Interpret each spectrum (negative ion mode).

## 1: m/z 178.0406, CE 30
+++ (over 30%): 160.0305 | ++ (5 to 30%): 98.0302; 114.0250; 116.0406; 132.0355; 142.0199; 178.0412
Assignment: Mass differences fit CH2O2 to 132.0355, CH2O2 + H2O to 114.0250.

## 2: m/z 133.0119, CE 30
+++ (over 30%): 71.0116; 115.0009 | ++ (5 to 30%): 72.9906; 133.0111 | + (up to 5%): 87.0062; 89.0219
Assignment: Mass differences fit H2O to 115.0009, C2H4O2 to 72.9906.

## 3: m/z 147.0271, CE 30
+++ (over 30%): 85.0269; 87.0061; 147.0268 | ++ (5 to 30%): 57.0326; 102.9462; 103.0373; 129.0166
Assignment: Mass differences fit H2O to 129.0166, CO2 to 103.0373, C2H4O2 to 87.0061.

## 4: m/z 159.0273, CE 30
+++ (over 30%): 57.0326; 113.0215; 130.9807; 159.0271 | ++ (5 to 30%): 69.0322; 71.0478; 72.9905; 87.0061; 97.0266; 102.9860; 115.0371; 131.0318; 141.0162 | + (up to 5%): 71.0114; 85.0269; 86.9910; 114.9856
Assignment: Mass differences fit H2O to 141.0162, CO to 131.0318, CO2 to 115.0371, CH2O2 to 113.0215.

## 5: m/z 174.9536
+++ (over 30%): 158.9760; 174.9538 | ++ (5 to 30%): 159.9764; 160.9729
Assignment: Reads as inorganic or metal-containing ion.

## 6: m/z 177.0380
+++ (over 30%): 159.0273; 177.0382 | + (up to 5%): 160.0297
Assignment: Reads as salt cluster ion (C4H10O6Na-). A better scan would help confirm this.

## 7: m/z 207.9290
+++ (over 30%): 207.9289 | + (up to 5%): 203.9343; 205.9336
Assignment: Reads as inorganic or metal-containing ion. A better scan would help confirm this.

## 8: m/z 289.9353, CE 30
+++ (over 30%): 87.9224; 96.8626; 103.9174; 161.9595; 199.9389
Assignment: Reads as inorganic or metal-containing ion.
